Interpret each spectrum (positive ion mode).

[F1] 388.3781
55.055 Th / 14 (C4H7+)
57.034 Th / 77 (C3H5O+)
57.071 Th / 48 (C4H9+)
69.071 Th / 53 (C5H9+)
71.086 Th / 32 (C5H11+)
75.045 Th / 89 (C3H7O2+)
81.070 Th / 10 (C6H9+)
83.086 Th / 69 (C6H11+)
85.102 Th / 20 (C6H13+)
89.060 Th / 14
93.055 Th / 82 (C3H9O3+)
96.922 Th / 17
97.102 Th / 100 (C7H13+)
109.101 Th / 5 (C8H13+)
111.117 Th / 49 (C8H15+)
125.133 Th / 10 (C9H17+)
133.086 Th / 10
184.073 Th / 4
-> C23H50NO3+; most likely C23H46O3 as [M+NH4]+. No structure assigned. Confidence 0.93. Retention 18.6 min.

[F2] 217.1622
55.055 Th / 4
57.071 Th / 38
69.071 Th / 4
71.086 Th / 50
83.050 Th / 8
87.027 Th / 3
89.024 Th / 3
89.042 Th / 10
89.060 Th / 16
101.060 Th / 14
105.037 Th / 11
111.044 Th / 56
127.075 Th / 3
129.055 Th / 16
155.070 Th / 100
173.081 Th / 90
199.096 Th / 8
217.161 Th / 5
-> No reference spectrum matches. No formula scored well. By mass alone: 71.086 C5H11+. Retention 19.0 min.

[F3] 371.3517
55.055 Th / 25 (C4H7+)
57.034 Th / 55 (C3H5O+)
57.071 Th / 64 (C4H9+)
69.071 Th / 68 (C5H9+)
71.086 Th / 50 (C5H11+)
73.047 Th / 17
75.045 Th / 70 (C3H7O2+)
83.086 Th / 70 (C6H11+)
85.102 Th / 32 (C6H13+)
91.058 Th / 32
93.055 Th / 43 (C3H9O3+)
97.102 Th / 100 (C7H13+)
101.060 Th / 49 (C5H9O2+)
111.044 Th / 55
111.117 Th / 47 (C8H15+)
129.055 Th / 47
147.065 Th / 13
285.009 Th / 28
-> C23H47O3+; most likely C23H46O3 as [M+H]+. No structure assigned. Confidence 0.93. Retention 18.6 min.

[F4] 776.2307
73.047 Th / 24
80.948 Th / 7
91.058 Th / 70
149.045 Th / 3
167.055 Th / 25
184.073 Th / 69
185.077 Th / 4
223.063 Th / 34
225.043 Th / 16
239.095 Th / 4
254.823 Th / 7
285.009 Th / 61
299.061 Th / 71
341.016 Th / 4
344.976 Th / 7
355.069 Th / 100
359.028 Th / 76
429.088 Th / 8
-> Reads as siloxane background ion. Confidence 0.95. Retention 18.5 min.

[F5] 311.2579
55.055 Th / 19 (C4H7+)
57.034 Th / 29 (C3H5O+)
57.071 Th / 27 (C4H9+)
67.055 Th / 36 (C5H7+)
69.071 Th / 60 (C5H9+)
81.070 Th / 54 (C6H9+)
83.086 Th / 60 (C6H11+)
93.070 Th / 19 (C7H9+)
95.086 Th / 44 (C7H11+)
97.102 Th / 46 (C7H13+)
107.086 Th / 20 (C8H11+)
109.101 Th / 24 (C8H13+)
121.101 Th / 41
123.117 Th / 18 (C9H15+ loss of C10H20O3)
135.117 Th / 37 (C10H15+ loss of C9H20O3)
209.117 Th / 39
237.112 Th / 32
311.257 Th / 100 (C19H35O3+ precursor)
-> C19H35O3+; most likely C19H36O4 as [M+H-H2O]+. No structure assigned. Likely class: Glycerolipids. Confidence 0.88. Retention 19.0 min.

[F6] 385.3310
55.055 Th / 12 (C4H7+)
57.071 Th / 23 (C4H9+)
69.071 Th / 12 (C5H9+)
71.086 Th / 20 (C5H11+)
81.070 Th / 14 (C6H9+)
83.050 Th / 13 (C5H7O+)
83.086 Th / 17 (C6H11+)
85.102 Th / 12 (C6H13+)
95.086 Th / 22 (C7H11+)
97.102 Th / 16 (C7H13+)
101.060 Th / 87 (C5H9O2+)
111.044 Th / 100 (C6H7O2+)
129.055 Th / 80 (C6H9O3+)
133.101 Th / 11 (C10H13+)
147.065 Th / 12 (C6H11O4+)
147.117 Th / 11 (C11H15+)
159.117 Th / 16 (C12H15+)
367.335 Th / 30
-> Tentatively 6-heptadecoxy-6-oxohexanoic acid, CCCCCCCCCCCCCCCCCOC(=O)CCCCC(=O)O or a related isomer (C23H44O4, [M+H]+). Confidence 0.52. Retention 19.0 min.
Possible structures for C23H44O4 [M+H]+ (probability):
6-heptadecoxy-6-oxohexanoic acid, CCCCCCCCCCCCCCCCCOC(=O)CCCCC(=O)O (0.32)
6-heptadecan-9-yloxy-6-oxohexanoic acid, CCCCCCCCC(CCCCCCCC)OC(=O)CCCCC(=O)O (0.06)
none of these (0.62)

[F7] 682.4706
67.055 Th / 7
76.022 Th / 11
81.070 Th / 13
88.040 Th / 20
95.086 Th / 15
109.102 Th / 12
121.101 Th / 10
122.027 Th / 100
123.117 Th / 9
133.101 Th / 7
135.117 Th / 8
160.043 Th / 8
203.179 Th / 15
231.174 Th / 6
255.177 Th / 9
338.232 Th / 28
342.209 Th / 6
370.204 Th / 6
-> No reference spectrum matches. No formula scored well. By mass alone: 135.117 C10H15+, 133.101 C10H13+, 123.117 C9H15+, 109.102 C8H13+, 95.086 C7H11+, 88.040 C3H6NO2+, 81.070 C6H9+, 67.055 C5H7+. Retention 19.1 min.

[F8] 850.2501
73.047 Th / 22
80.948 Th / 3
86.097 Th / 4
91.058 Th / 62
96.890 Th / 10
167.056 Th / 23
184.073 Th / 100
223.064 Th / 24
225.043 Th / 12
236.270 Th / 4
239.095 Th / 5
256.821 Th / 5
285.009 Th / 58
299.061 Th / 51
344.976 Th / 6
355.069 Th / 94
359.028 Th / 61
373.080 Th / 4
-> Reads as siloxane background ion. Confidence 0.95. Retention 19.0 min.

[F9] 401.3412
57.071 Th / 32 (C4H9+)
66.928 Th / 54
69.070 Th / 28 (C5H9+)
71.086 Th / 34 (C5H11+)
81.070 Th / 33 (C6H9+)
83.086 Th / 52 (C6H11+)
95.086 Th / 58 (C7H11+)
97.102 Th / 36 (C7H13+)
109.101 Th / 37 (C8H13+)
121.101 Th / 23
147.117 Th / 24 (C11H15+)
159.117 Th / 25 (C12H15+)
175.112 Th / 39 (C12H15O+)
229.159 Th / 28 (C16H21O+ loss of C11H24O)
329.284 Th / 26
365.319 Th / 58
383.330 Th / 100
401.340 Th / 41 (C27H45O2+ precursor)
-> C27H45O2+; most likely C27H44O2 as [M+H]+. No structure assigned. Likely class: Steroids and steroid derivatives. Confidence 0.82. Retention 18.6 min.
Possible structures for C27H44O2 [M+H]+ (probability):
CC(C)CCCC(C)C1CCC2C3CC(O)C4=CC(=O)CCC4(C)C3CCC12C (0.09)
CC(C)CCCC(C)C1CCC2C3C(O)CC4=CCC(=O)CC4(C)C3CCC12C (0.06)
CC(C)CCCC(C)C1CCC2C3C(O)CC4CC(=O)C=CC4(C)C3CCC12C (in silico) (0.04)
none of these (0.81)

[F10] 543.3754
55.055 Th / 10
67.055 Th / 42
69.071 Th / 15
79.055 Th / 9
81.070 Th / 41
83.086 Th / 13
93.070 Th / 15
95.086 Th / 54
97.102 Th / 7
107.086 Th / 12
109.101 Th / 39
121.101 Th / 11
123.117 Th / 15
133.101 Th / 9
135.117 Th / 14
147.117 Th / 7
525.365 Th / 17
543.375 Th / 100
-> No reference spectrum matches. No formula scored well. By mass alone: 147.117 C11H15+, 135.117 C10H15+, 133.101 C10H13+, 123.117 C9H15+, 109.101 C8H13+, 107.086 C8H11+, 97.102 C7H13+, 95.086 C7H11+, 93.070 C7H9+, 83.086 C6H11+, 81.070 C6H9+, 79.055 C6H7+, 69.071 C5H9+. Retention 18.7 min.

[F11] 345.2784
57.034 Th / 57 (C3H5O+)
57.071 Th / 38 (C4H9+)
71.086 Th / 39 (C5H11+)
75.045 Th / 65 (C3H7O2+)
81.070 Th / 32 (C6H9+)
85.102 Th / 26 (C6H13+)
93.055 Th / 46
95.086 Th / 29 (C7H11+)
119.086 Th / 25 (C9H11+)
121.101 Th / 29
133.101 Th / 31 (C10H13+)
147.117 Th / 26 (C11H15+ loss of C12H22O2)
161.132 Th / 24 (C12H17+ loss of C11H20O2)
175.148 Th / 27 (C13H19+ loss of C10H18O2)
189.163 Th / 24 (C14H21+ loss of C9H16O2)
281.226 Th / 24
299.236 Th / 33
345.278 Th / 100 (C23H37O2+ precursor)
-> Ion formula probably C23H37O2+. Confidence 0.89. Retention 18.6 min.

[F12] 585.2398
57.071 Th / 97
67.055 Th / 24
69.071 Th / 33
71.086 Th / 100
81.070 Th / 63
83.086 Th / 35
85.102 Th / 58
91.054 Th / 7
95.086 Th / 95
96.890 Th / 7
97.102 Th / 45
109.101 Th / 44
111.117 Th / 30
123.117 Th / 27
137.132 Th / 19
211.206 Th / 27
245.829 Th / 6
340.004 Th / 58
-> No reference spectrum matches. No formula scored well. By mass alone: 137.132 C10H17+, 123.117 C9H15+, 111.117 C8H15+, 109.101 C8H13+, 97.102 C7H13+, 95.086 C7H11+, 91.054 C7H7+, 85.102 C6H13+, 83.086 C6H11+, 81.070 C6H9+, 71.086 C5H11+, 69.071 C5H9+, 67.055 C5H7+. Retention 19.1 min.

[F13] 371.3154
55.055 Th / 17 (C4H7+)
57.034 Th / 54 (C3H5O+)
57.071 Th / 51 (C4H9+)
69.071 Th / 71 (C5H9+)
71.086 Th / 47 (C5H11+)
73.047 Th / 8
75.045 Th / 70 (C3H7O2+)
83.086 Th / 77 (C6H11+)
85.102 Th / 27 (C6H13+)
91.058 Th / 15
93.055 Th / 44 (C3H9O3+)
97.102 Th / 100 (C7H13+)
101.060 Th / 17 (C5H9O2+)
111.044 Th / 18 (C6H7O2+)
111.117 Th / 49 (C8H15+)
125.133 Th / 12 (C9H17+)
129.055 Th / 17 (C6H9O3+)
285.009 Th / 12
-> C22H43O4+; most likely C22H42O4 as [M+H]+. No structure assigned. Confidence 0.95. Retention 18.6 min.

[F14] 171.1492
55.055 Th / 4 (C4H7+ loss of C5H12N2O)
69.071 Th / 6 (C5H9+ loss of C4H10N2O)
72.045 Th / 20 (C3H6NO+ loss of C6H13N)
81.070 Th / 2 (C6H9+ loss of C3H10N2O)
83.086 Th / 9 (C6H11+ loss of C3H8N2O)
89.071 Th / 48 (C3H9N2O+ loss of C6H10)
95.086 Th / 3 (C7H11+ loss of C2H8N2O)
97.065 Th / 3 (C6H9O+ loss of C3H10N2)
97.101 Th / 4 (C7H13+ loss of C2H6N2O)
107.086 Th / 4 (C8H11+ loss of CH8N2O)
111.044 Th / 2
111.081 Th / 2 (C7H11O+ loss of C2H8N2)
125.096 Th / 5 (C8H13O+ loss of CH6N2)
129.070 Th / 4
135.117 Th / 3
143.086 Th / 3
153.091 Th / 5
171.149 Th / 100 (C9H19N2O+ precursor)
-> Tentatively 3-Cyclohexyl-1,1-dimethylurea, CN(C)C(=O)NC1CCCCC1 or a related isomer (C9H18N2O, [M+H]+). Confidence 0.54. Retention 18.7 min.
Possible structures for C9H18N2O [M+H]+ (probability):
3-Cyclohexyl-1,1-dimethylurea, CN(C)C(=O)NC1CCCCC1 (0.29)
none of these (0.71)

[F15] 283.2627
57.071 Th / 59 (C4H9+)
69.071 Th / 69 (C5H9+)
71.086 Th / 43 (C5H11+)
81.070 Th / 65 (C6H9+)
83.086 Th / 100 (C6H11+)
95.086 Th / 54 (C7H11+ loss of C11H24O2)
97.065 Th / 34 (C6H9O+ loss of C12H26O)
97.102 Th / 80 (C7H13+ loss of C11H22O2)
107.086 Th / 35 (C8H11+ loss of C10H24O2)
109.101 Th / 38 (C8H13+ loss of C10H22O2)
111.117 Th / 42 (C8H15+ loss of C10H20O2)
121.101 Th / 68
123.117 Th / 29 (C9H15+ loss of C9H20O2)
135.117 Th / 80 (C10H15+ loss of C8H20O2)
149.132 Th / 62 (C11H17+ loss of C7H18O2)
163.148 Th / 33
219.211 Th / 92 (C16H27+ loss of C2H8O2)
237.221 Th / 45 (C16H29O+ loss of C2H6O)
-> The ion is C18H35O2+. Likely class: Fatty Acyls. Confidence 1.00. Retention 18.5 min.

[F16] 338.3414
57.071 Th / 57 (C4H9+)
69.071 Th / 68 (C5H9+)
71.086 Th / 53 (C5H11+)
81.070 Th / 51 (C6H9+)
83.086 Th / 94 (C6H11+)
85.102 Th / 31 (C6H13+)
95.086 Th / 61 (C7H11+)
97.102 Th / 100 (C7H13+)
109.101 Th / 40 (C8H13+)
111.117 Th / 57 (C8H15+)
114.092 Th / 39 (C6H12NO+)
121.101 Th / 39
128.107 Th / 29 (C7H14NO+)
135.117 Th / 48 (C10H15+)
149.132 Th / 40 (C11H17+ loss of C11H27NO)
303.304 Th / 50
321.315 Th / 37
338.341 Th / 60 (C22H44NO+ precursor)
-> C22H44NO+; most likely C22H43NO as [M+H]+. No structure assigned. Likely class: Fatty Acyls. Confidence 0.96. Retention 18.7 min.

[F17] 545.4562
55.055 Th / 15 (C4H7+)
67.055 Th / 63 (C5H7+)
69.071 Th / 49 (C5H9+)
79.055 Th / 17 (C6H7+)
81.070 Th / 81 (C6H9+)
83.086 Th / 40 (C6H11+)
93.070 Th / 29 (C7H9+)
95.086 Th / 100 (C7H11+)
97.102 Th / 29 (C7H13+)
107.086 Th / 20 (C8H11+)
109.101 Th / 57 (C8H13+)
111.117 Th / 11 (C8H15+)
121.101 Th / 39
123.117 Th / 25 (C9H15+)
133.101 Th / 10 (C10H13+)
135.117 Th / 38 (C10H15+)
149.132 Th / 14 (C11H17+)
545.456 Th / 12 (C35H61O4+ precursor)
-> Ion formula probably C35H61O4+. Confidence 0.70. Retention 19.1 min.

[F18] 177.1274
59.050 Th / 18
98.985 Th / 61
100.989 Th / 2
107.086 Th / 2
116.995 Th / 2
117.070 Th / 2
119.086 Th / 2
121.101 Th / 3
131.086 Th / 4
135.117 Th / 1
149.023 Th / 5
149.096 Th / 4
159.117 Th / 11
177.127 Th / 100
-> The ion is C12H17O+. Retention 18.8 min.

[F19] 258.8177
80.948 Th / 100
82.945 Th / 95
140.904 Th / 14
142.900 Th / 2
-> Reads as inorganic or metal-containing ion. Confidence 0.80. Retention 19.0 min.

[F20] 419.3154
57.071 Th / 39 (C4H9+)
67.921 Th / 11
71.086 Th / 100 (C5H11+)
83.086 Th / 3
85.102 Th / 52 (C6H13+)
107.049 Th / 12 (C7H7O+)
149.023 Th / 70 (C8H5O3+)
167.034 Th / 3
-> C26H43O4+; most likely C26H42O4 as [M+H]+. No structure assigned. Likely class: Benzene and substituted derivatives. Confidence 0.97. Retention 18.7 min.
Possible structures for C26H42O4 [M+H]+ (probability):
Diisononyl phthalate, CC(C)CCCCCCOC(=O)c1ccccc1C(=O)OCCCCCCC(C)C (0.30)
2-O-pentadecyl 1-O-propyl benzene-1,2-dicarboxylate, CCCCCCCCCCCCCCCOC(=O)c1ccccc1C(=O)OCCC (0.08)
Bis(3,5,5-trimethylhexyl) phthalate, CC(CCOC(=O)c1ccccc1C(=O)OCCC(C)CC(C)(C)C)CC(C)(C)C (0.05)
Dinonyl phthalate, CCCCCCCCCOC(=O)c1ccccc1C(=O)OCCCCCCCCC (0.04)
none of these (0.53)

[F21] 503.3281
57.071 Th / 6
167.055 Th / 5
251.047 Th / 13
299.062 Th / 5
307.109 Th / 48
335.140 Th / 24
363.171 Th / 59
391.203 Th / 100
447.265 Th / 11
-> The ion is C30H48O4P+. Retention 18.8 min.

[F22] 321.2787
57.071 Th / 20 (C4H9+)
67.055 Th / 39 (C5H7+)
69.071 Th / 39 (C5H9+)
81.070 Th / 82 (C6H9+)
83.086 Th / 51 (C6H11+)
93.070 Th / 17 (C7H9+)
95.086 Th / 100 (C7H11+)
97.102 Th / 48 (C7H13+)
98.984 Th / 17
109.101 Th / 60 (C8H13+)
111.117 Th / 19 (C8H15+)
121.101 Th / 30
123.117 Th / 35 (C9H15+ loss of C12H22O2)
135.117 Th / 39 (C10H15+ loss of C11H22O2)
149.132 Th / 26 (C11H17+ loss of C10H20O2)
257.226 Th / 23 (C19H29+ loss of C2H8O2)
275.236 Th / 21
303.304 Th / 21
-> Tentatively the lipid FA 20:2;O methyl ester (C21H38O3, [M+H-H2O]+). Confidence 0.82. Retention 18.9 min.

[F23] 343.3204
55.055 Th / 5 (C4H7+)
57.034 Th / 60 (C3H5O+)
57.071 Th / 16 (C4H9+)
67.090 Th / 8
69.071 Th / 19 (C5H9+)
71.086 Th / 13 (C5H11+)
75.045 Th / 100 (C3H7O2+)
81.070 Th / 3
83.086 Th / 17 (C6H11+)
85.102 Th / 9 (C6H13+)
97.102 Th / 24 (C7H13+)
101.060 Th / 2
111.117 Th / 8 (C8H15+)
240.232 Th / 20
-> Tentatively the lipid MG O-18:1 (C21H42O3, [M+H]+). Confidence 0.63. Retention 18.6 min.

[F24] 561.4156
81.070 Th / 53 (C6H9+)
85.029 Th / 100 (C4H5O2+)
95.086 Th / 76 (C7H11+)
97.102 Th / 40 (C7H13+)
109.102 Th / 95 (C8H13+)
121.101 Th / 49
123.117 Th / 51 (C9H15+)
127.039 Th / 41 (C6H7O3+)
135.117 Th / 50 (C10H15+)
145.049 Th / 51 (C6H9O4+)
147.117 Th / 59 (C11H15+)
161.132 Th / 58 (C12H17+)
173.132 Th / 42 (C13H17+)
203.179 Th / 39 (C15H23+)
229.195 Th / 94 (C17H25+)
267.211 Th / 42 (C20H27+)
269.226 Th / 66 (C20H29+)
381.351 Th / 87
-> C34H57O6+; most likely C34H56O6 as [M+H]+. No structure assigned. Confidence 0.79. Retention 18.4 min.

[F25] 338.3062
57.071 Th / 64 (C4H9+)
69.071 Th / 67 (C5H9+)
71.086 Th / 51 (C5H11+)
81.070 Th / 54 (C6H9+)
83.086 Th / 100 (C6H11+)
85.102 Th / 31 (C6H13+)
95.086 Th / 61 (C7H11+)
97.102 Th / 99 (C7H13+)
100.076 Th / 33 (C5H10NO+)
109.101 Th / 44 (C8H13+)
111.117 Th / 56 (C8H15+)
114.092 Th / 42 (C6H12NO+)
121.101 Th / 38
128.107 Th / 30 (C7H14NO+)
135.117 Th / 49 (C10H15+)
149.132 Th / 39 (C11H17+ loss of C10H23NO2)
303.304 Th / 50
321.315 Th / 38
-> Ion formula probably C21H40NO2+. This scan alone may not settle the call. Confidence 0.73. Retention 18.9 min.

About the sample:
Organism listed for the study: Bathymodiolus antarcticus|1684310
Acquired on: Q Exactive
Preparation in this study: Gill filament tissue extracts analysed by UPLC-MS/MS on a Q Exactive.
Material: gill filament
Data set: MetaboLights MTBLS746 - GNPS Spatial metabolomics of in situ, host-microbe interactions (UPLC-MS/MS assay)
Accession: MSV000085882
